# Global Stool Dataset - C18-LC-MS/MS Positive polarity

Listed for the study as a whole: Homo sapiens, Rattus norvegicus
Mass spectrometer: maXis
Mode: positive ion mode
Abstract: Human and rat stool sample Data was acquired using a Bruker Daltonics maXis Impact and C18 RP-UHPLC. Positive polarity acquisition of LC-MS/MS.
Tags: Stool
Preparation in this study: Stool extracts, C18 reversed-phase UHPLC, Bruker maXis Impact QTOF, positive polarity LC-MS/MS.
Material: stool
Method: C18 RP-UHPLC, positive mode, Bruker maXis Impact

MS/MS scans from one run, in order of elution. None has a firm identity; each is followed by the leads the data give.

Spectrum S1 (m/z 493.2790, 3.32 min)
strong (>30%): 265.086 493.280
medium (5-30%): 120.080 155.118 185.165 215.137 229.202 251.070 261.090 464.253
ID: Ion C28H37N4O4+, likely [M+H]+ of C28H36N4O4; structure open. This scan alone may not settle the call.
Assigned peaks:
  155.118 C8H15N2O+
  185.165 C10H21N2O+
  229.202 C11H25N4O+
  251.070 C16H11O3+
  265.086 C17H13O3+
  464.253 C27H34N3O4+ (CH3N lost)
  493.280 C28H37N4O4+ (precursor)
Structure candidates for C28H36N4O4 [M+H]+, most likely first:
  0.22 O=C1C2c3cc(ccc3OC2c2ccc(O)cc2)C2CC(O)=NCCCN1CCCCNCCCN2
  0.12 O=C1CC2NCCCNCCCCN(CCCN1)C(=O)C=Cc1ccc(O)c(c1)Oc1ccc2cc1
  0.12 O=C1CC2NCCCNCCCCN(CCCN1)C(=O)C1c3c(cccc32)OC1c1ccc(O)cc1
  0.54 something else

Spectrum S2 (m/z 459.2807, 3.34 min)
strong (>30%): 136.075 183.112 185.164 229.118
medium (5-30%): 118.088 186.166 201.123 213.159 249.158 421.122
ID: Tentative composition C21H39N4O7+. The call may need more than this one scan.
Assigned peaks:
  118.088 C5H12NO2+
  136.075 C8H10NO+
  183.112 C9H15N2O2+
  185.164 C10H21N2O+
  201.123 C9H17N2O3+
  213.159 C11H21N2O2+
  229.118 C10H17N2O4+
  249.158 C9H21N4O4+

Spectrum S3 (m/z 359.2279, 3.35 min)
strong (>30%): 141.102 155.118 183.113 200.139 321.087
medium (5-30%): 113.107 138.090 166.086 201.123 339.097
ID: [M+H]+ of C16H30N4O5; a weak lead is Asn-Ile-Leu, CCC(C)C(NC(=O)C(N)CC(N)=O)C(=O)NC(CC(C)C)C(=O)O or something close to it. Likely class: Polypeptides.
Assigned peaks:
  113.107 C6H13N2+
  141.102 C7H13N2O+
  155.118 C8H15N2O+
  166.086 C9H12NO2+ (C7H19N3O3 lost)
  183.113 C9H15N2O2+ (C7H16N2O3 lost)
  200.139 C9H18N3O2+ (C7H13NO3 lost)
  201.123 C9H17N2O3+ (C7H14N2O2 lost)

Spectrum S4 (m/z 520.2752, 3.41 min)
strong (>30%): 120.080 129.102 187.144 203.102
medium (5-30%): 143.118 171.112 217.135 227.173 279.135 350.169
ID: Ion C25H38N5O7+, likely [M+H]+ of C25H37N5O7; structure open. This scan alone may not settle the call.
Assigned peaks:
  129.102 C6H13N2O+
  143.118 C7H15N2O+
  187.144 C9H19N2O2+
  203.102 C8H15N2O4+
  217.135 C13H17N2O+
  279.135 C14H19N2O4+

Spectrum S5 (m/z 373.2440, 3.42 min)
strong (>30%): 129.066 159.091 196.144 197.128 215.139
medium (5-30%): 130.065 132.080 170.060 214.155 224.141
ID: Ion C17H33N4O5+, likely [M+H]+ of C17H32N4O5; structure open.
Assigned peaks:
  129.066 C5H9N2O2+
  130.065 C9H8N+
  132.080 C9H10N+
  159.091 C10H11N2+
  170.060 C11H8NO+
  196.144 C10H18N3O+ (C7H15NO4 lost)
  197.128 C10H17N2O2+ (C7H16N2O3 lost)
  214.155 C10H20N3O2+ (C7H13NO3 lost)
  215.139 C10H19N2O3+ (C7H14N2O2 lost)
  224.141 C11H18N3O2+ (C6H15NO3 lost)

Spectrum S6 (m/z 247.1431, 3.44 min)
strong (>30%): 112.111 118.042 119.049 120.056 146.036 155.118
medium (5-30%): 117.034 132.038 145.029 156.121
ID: Small ions: 112.111 C7H14N+. Tentative formulas, best first: C14H19N2O2+ (score 0.16, explains 67%).

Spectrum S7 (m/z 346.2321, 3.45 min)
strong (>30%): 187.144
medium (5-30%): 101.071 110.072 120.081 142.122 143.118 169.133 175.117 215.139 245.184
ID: Tentative composition C16H32N3O5+. This scan alone may not settle the call.
Assigned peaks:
  101.071 C4H9N2O+
  110.072 C5H8N3+
  142.122 C8H16NO+
  143.118 C7H15N2O+
  169.133 C9H17N2O+ (C7H15NO4 lost)
  187.144 C9H19N2O2+ (C7H13NO3 lost)
  215.139 C10H19N2O3+ (C6H13NO2 lost)
  245.184 C12H25N2O3+ (C4H7NO2 lost)
Structure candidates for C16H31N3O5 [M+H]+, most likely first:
  0.06 Thr-Ile-Leu, CCC(C)C(NC(=O)C(N)C(C)O)C(=O)NC(CC(C)C)C(=O)O
  0.05 Thr-Ile-Ile, CCC(C)C(NC(=O)C(NC(=O)C(N)C(C)O)C(C)CC)C(=O)O
  0.03 Thr-Leu-Ile, CCC(C)C(NC(=O)C(CC(C)C)NC(=O)C(N)C(C)O)C(=O)O
  0.03 Thr-Leu-Leu, CC(C)CC(NC(=O)C(CC(C)C)NC(=O)C(N)C(C)O)C(=O)O
  0.83 something else

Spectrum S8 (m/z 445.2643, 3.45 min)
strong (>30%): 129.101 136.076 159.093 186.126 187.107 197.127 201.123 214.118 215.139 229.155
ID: Ion C20H37N4O7+, likely [M+H]+ of C20H36N4O7; structure open. This scan alone may not settle the call.
Assigned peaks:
  129.101 C6H13N2O+
  136.076 C8H10NO+
  159.093 C10H11N2+
  187.107 C8H15N2O3+
  201.123 C9H17N2O3+
  214.118 C9H16N3O3+
  215.139 C10H19N2O3+
  229.155 C11H21N2O3+
Structure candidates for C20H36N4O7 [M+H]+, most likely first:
  0.13 CC(C)CC(NC(=O)C(NC(=O)C(N)CC(=O)O)C(C)C)C(=O)NC(C(=O)O)C(C)C (in silico)
  0.04 CCC(C)C(NC(=O)C(NC(=O)C(N)CC(=O)O)C(C)C)C(=O)NC(C(=O)O)C(C)C (in silico)
  0.83 something else

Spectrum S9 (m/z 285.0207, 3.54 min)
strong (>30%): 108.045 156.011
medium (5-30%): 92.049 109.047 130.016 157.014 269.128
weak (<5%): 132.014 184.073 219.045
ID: Likely Sulfachloropyridazine, Nc1ccc(S(=O)(=O)Nc2ccc(Cl)nn2)cc1 (C10H9ClN4O2S, [M+H]+).
Assigned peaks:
  92.049 C6H6N+ (C4H4ClN3O2S lost)
  108.045 C6H6NO+ (C4H4ClN3OS lost)
  130.016 C4H5ClN3+ (C6H5NO2S lost)
  156.011 C6H6NO2S+ (C4H4ClN3 lost)
Structure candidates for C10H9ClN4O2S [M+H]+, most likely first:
  0.89 Sulfachloropyridazine, Nc1ccc(S(=O)(=O)Nc2ccc(Cl)nn2)cc1
  0.04 Sulfaclozine, Nc1ccc(S(=O)(=O)Nc2cncc(Cl)n2)cc1
  0.07 something else

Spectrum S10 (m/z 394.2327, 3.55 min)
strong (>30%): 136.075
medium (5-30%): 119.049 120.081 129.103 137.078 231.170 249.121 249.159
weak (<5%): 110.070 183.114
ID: Ion C20H32N3O5+, likely [M+H]+ of C20H31N3O5; structure open.
Assigned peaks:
  119.049 C8H7O+
  129.103 C6H13N2O+
  136.075 C8H10NO+
  183.114 C9H15N2O2+
  231.170 C11H23N2O3+ (C9H9NO2 lost)
  249.159 C14H21N2O2+ (C6H11NO3 lost)

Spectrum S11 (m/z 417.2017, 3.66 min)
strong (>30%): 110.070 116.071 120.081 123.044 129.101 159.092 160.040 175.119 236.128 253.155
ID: Ion C22H29N2O6+, likely [M+H]+ of C22H28N2O6; structure open. This scan alone may not settle the call.
Assigned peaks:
  116.071 C5H10NO2+
  123.044 C7H7O2+
  129.101 C6H13N2O+
  159.092 C10H11N2+
  160.040 C9H6NO2+
  236.128 C13H18NO3+ (C9H11NO3 lost)
  253.155 C13H21N2O3+ (C9H8O3 lost)
Structure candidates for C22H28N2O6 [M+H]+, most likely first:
  0.17 O=C(CCc1ccc(O)c(O)c1)NCCCCNC(=O)CCc1ccc(O)c(O)c1 (in silico)
  0.03 O=C(CCc1ccc(O)cc1O)NCCCCNC(=O)CCc1ccc(O)cc1O
  0.80 something else

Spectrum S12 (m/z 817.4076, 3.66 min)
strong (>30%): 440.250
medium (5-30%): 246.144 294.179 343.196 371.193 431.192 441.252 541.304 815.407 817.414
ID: Tentative composition C38H57N8O12+.
Assigned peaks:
  246.144 C10H20N3O4+
Structure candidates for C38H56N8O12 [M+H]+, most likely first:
  0.15 CC(C)C(NC(=O)C1CCCN1C(=O)C1CCCN1C(=O)C(NC(=O)C(Cc1ccccc1)NC(=O)C(N)CCC(=O)O)C(C)O)C(=O)NC(CCC(N)=O)C(=O)O (in silico)
  0.85 something else

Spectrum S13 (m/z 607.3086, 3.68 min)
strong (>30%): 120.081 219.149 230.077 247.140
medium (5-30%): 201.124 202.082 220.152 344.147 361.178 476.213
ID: Tentative formulas, best first: C31H47N2O8S+ (score 0.09, explains 100%).

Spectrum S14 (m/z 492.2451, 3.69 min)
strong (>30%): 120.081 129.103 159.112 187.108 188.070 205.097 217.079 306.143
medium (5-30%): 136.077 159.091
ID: Ion C23H34N5O7+, likely [M+H]+ of C23H33N5O7; structure open. This scan alone may not settle the call.
Assigned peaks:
  129.103 C6H13N2O+
  136.077 C8H10NO+
  159.091 C10H11N2+
  159.112 C7H15N2O2+
  187.108 C8H15N2O3+
Structure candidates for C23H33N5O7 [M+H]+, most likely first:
  0.16 CC(C)C(NC(=O)C(N)CO)C(=O)NC(C(=O)NC(Cc1c[nH]c2ccccc12)C(=O)O)C(C)O (in silico)
  0.84 something else

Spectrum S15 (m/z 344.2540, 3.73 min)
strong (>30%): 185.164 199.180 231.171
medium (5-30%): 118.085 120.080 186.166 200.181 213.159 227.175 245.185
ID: Ion C17H34N3O4+, likely [M+H]+ of C17H33N3O4; structure open.
Assigned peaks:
  118.085 C5H12NO2+
  185.164 C10H21N2O+ (C7H13NO3 lost)
  199.180 C11H23N2O+ (C6H11NO3 lost)
  213.159 C11H21N2O2+ (C6H13NO2 lost)
  227.175 C12H23N2O2+ (C5H11NO2 lost)
  231.171 C11H23N2O3+ (C6H11NO lost)
  245.185 C12H25N2O3+ (C5H9NO lost)
Structure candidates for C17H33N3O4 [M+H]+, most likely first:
  0.08 Leu-Leu-Val, CC(C)CC(N)C(=O)NC(CC(C)C)C(=O)NC(C(=O)O)C(C)C
  0.03 Ile-Leu-Val, CCC(C)C(N)C(=O)NC(CC(C)C)C(=O)NC(C(=O)O)C(C)C
  0.89 something else

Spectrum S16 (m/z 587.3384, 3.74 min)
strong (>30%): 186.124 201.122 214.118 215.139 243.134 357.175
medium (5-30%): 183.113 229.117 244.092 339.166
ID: Tentative composition C26H47N6O9+. This scan alone may not settle the call.
Assigned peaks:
  183.113 C9H15N2O2+
  186.124 C8H16N3O2+
  215.139 C10H19N2O3+

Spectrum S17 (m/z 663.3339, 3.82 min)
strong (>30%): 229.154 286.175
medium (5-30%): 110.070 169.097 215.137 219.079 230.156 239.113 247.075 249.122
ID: Ion C31H47N6O10+, likely [M+H]+ of C31H46N6O10; structure open. This scan alone may not settle the call.
Assigned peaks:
  110.070 C5H8N3+
  169.097 C8H13N2O2+
  229.154 C11H21N2O3+
Structure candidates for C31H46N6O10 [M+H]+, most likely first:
  0.15 CC(NC(=O)C1CCCN1C(=O)C(NC(=O)C(Cc1ccccc1)NC(=O)C(N)CCC(=O)O)C(C)O)C(=O)NC(C(=O)O)C(C)C (in silico)
  0.85 something else

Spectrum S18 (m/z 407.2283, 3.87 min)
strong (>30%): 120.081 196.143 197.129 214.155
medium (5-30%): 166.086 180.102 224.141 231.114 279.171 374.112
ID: Tentative composition C20H31N4O5+. This scan alone may not settle the call.
Assigned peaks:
  166.086 C9H12NO2+
  180.102 C10H14NO2+
  197.129 C10H17N2O2+
  214.155 C10H20N3O2+ (C10H11NO3 lost)
  224.141 C11H18N3O2+ (C9H13NO3 lost)
  231.114 C13H15N2O2+ (C7H16N2O3 lost)
  279.171 C15H23N2O3+ (C5H8N2O2 lost)

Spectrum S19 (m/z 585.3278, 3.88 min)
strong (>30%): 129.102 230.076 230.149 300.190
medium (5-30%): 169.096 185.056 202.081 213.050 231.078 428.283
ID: Ion C26H45N6O9+, likely [M+H]+ of C26H44N6O9; structure open. This scan alone may not settle the call.
Assigned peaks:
  129.102 C6H13N2O+

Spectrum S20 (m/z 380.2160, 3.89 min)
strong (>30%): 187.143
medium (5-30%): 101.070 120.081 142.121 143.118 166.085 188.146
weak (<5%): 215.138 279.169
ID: Tentative composition C19H30N3O5+. This scan alone may not settle the call.
Assigned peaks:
  101.070 C4H9N2O+
  142.121 C8H16NO+
  143.118 C7H15N2O+
  166.085 C9H12NO2+
  187.143 C9H19N2O2+ (C10H11NO3 lost)
  215.138 C10H19N2O3+ (C9H11NO2 lost)
  279.169 C15H23N2O3+ (C4H7NO2 lost)
Structure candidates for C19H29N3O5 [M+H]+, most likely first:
  0.05 Thr-Ile-Phe, CCC(C)C(NC(=O)C(N)C(C)O)C(=O)NC(Cc1ccccc1)C(=O)O
  0.03 Ile-Thr-Phe, CCC(C)C(N)C(=O)NC(C(=O)NC(Cc1ccccc1)C(=O)O)C(C)O
  0.03 Leu-Thr-Phe, CC(C)CC(N)C(=O)NC(C(=O)NC(Cc1ccccc1)C(=O)O)C(C)O
  0.89 something else

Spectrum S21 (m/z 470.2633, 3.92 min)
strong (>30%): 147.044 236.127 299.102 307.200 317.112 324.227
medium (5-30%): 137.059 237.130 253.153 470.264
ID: Ion C26H36N3O5+, likely [M+H]+ of C26H35N3O5; structure open.
Assigned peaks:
  147.044 C9H7O2+
  253.153 C13H21N2O3+
  299.102 C16H15N2O4+ (C10H21NO lost)
  307.200 C17H27N2O3+ (C9H9NO2 lost)
  317.112 C16H17N2O5+ (C10H19N lost)
  324.227 C17H30N3O3+ (C9H6O2 lost)
  470.264 C26H36N3O5+ (precursor)

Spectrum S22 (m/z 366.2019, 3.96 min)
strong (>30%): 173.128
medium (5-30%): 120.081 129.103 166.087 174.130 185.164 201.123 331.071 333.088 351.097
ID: Ion C18H28N3O5+, likely [M+H]+ of C18H27N3O5; structure open. This scan alone may not settle the call.
Assigned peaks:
  129.103 C6H13N2O+
  166.087 C9H12NO2+
  173.128 C8H17N2O2+ (C10H11NO3 lost)
  185.164 C10H21N2O+ (C8H7NO4 lost)
  201.123 C9H17N2O3+ (C9H11NO2 lost)
Structure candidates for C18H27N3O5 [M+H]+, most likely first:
  0.16 Ser-Phe-Leu, CC(C)CC(NC(=O)C(Cc1ccccc1)NC(=O)C(N)CO)C(=O)O
  0.11 Ser-Phe-Ile, CCC(C)C(NC(=O)C(Cc1ccccc1)NC(=O)C(N)CO)C(=O)O
  0.73 something else

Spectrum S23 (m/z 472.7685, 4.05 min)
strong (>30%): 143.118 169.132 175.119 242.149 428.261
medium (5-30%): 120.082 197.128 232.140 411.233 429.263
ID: No annotation.

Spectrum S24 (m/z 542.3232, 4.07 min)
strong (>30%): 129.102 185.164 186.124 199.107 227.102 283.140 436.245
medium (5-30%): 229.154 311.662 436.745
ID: Ion C25H44N5O8+, likely [M+H]+ of C25H43N5O8; structure open. This scan alone may not settle the call.
Assigned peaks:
  129.102 C6H13N2O+
  186.124 C8H16N3O2+

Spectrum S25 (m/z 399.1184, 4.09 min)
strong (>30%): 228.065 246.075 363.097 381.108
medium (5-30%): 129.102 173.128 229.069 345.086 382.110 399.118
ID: Ion C20H19N2O7+, likely [M+H]+ of C20H18N2O7; structure open.
Assigned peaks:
  228.065 C13H10NO3+ (C7H9NO4 lost)
  246.075 C13H12NO4+ (C7H7NO3 lost)
  345.086 C20H13N2O4+ (3 H2O lost)
  363.097 C20H15N2O5+ (2 H2O lost)
  381.108 C20H17N2O6+ (H2O lost)
  399.118 C20H19N2O7+ (precursor)

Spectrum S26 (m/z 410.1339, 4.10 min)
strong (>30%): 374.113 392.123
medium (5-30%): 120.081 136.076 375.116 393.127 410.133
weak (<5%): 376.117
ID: Tentative composition C21H20N3O6+.
Assigned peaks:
  136.076 C8H10NO+
  374.113 C21H16N3O4+ (2 H2O lost)
  392.123 C21H18N3O5+ (H2O lost)
  410.133 C21H20N3O6+ (precursor)

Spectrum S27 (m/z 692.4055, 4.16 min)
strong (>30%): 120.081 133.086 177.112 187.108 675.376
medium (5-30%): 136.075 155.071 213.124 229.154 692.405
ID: Tentative composition C30H62NO16+. This ion alone may not settle the call.
Assigned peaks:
  133.086 C6H13O3+
  155.071 C8H11O3+
  177.112 C8H17O4+
  675.376 C30H59O16+ (NH3 lost)
  692.405 C30H62NO16+ (precursor)

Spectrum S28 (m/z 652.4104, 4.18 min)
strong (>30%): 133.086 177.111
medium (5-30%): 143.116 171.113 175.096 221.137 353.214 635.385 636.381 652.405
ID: Likely HO-PEG14-OH, OCCOCCOCCOCCOCCOCCOCCOCCOCCOCCOCCOCCOCCOCCO (C28H58O15, [M+NH4]+).
Assigned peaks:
  133.086 C6H13O3+
  175.096 C8H15O4+
  177.111 C8H17O4+
  221.137 C10H21O5+
  635.385 C28H59O15+ (NH3 lost)
  636.381 C27H58NO15+ (CH4 lost)
Structure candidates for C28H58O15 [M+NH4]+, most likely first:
  0.82 HO-PEG14-OH, OCCOCCOCCOCCOCCOCCOCCOCCOCCOCCOCCOCCOCCOCCO
  0.18 something else

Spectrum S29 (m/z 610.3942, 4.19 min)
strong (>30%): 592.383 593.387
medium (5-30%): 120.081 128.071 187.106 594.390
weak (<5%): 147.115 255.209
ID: Tentative composition C33H56NO9+.
Assigned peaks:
  128.071 C6H10NO2+
  592.383 C33H54NO8+ (H2O lost)

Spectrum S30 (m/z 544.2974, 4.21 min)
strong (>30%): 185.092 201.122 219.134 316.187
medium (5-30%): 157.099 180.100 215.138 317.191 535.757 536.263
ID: Ion C24H42N5O9+, likely [M+H]+ of C24H41N5O9; structure open. This scan alone may not settle the call.
Assigned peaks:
  157.099 C7H13N2O2+
  185.092 C8H13N2O3+
  219.134 C9H19N2O4+

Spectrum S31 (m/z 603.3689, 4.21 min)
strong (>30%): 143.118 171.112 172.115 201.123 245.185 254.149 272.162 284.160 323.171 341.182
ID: Tentative composition C27H51N6O9+. This scan alone may not settle the call.
Assigned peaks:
  143.118 C7H15N2O+
  201.123 C9H17N2O3+
  245.185 C12H25N2O3+
  272.162 C12H22N3O4+

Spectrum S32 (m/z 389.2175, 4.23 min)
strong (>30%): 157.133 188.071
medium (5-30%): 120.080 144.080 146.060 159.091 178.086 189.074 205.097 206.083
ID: [M+H]+ of C20H28N4O4; a weak lead is CC(C)CC(NC(=O)C(C)N)C(=O)NC(Cc1c[nH]c2ccccc12)C(=O)O or something close to it.
Assigned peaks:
  144.080 C10H10N+
  146.060 C9H8NO+
  157.133 C8H17N2O+
  159.091 C10H11N2+
  188.071 C11H10NO2+
  205.097 C11H13N2O2+ (C9H16N2O2 lost)
  206.083 C11H12NO3+ (C9H17N3O lost)
Structure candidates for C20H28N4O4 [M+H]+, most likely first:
  0.31 CC(C)CC(NC(=O)C(C)N)C(=O)NC(Cc1c[nH]c2ccccc12)C(=O)O
  0.04 CCC(C)C(NC(=O)C(C)N)C(=O)NC(Cc1c[nH]c2ccccc12)C(=O)O
  0.65 something else

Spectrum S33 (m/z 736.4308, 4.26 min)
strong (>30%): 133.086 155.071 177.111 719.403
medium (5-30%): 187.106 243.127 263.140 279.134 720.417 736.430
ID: Tentative composition C32H66NO17+. This scan alone may not settle the call.
Assigned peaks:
  133.086 C6H13O3+
  155.071 C8H11O3+
  177.111 C8H17O4+
  719.403 C32H63O17+ (NH3 lost)
  736.430 C32H66NO17+ (precursor)

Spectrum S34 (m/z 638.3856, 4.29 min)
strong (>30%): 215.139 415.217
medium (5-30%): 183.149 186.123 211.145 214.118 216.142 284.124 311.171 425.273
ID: Ion C30H52N7O8+, likely [M+H]+ of C30H51N7O8; structure open.
Assigned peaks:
  183.149 C10H19N2O+
  186.123 C8H16N3O2+
  211.145 C11H19N2O2+
  214.118 C9H16N3O3+
  215.139 C10H19N2O3+
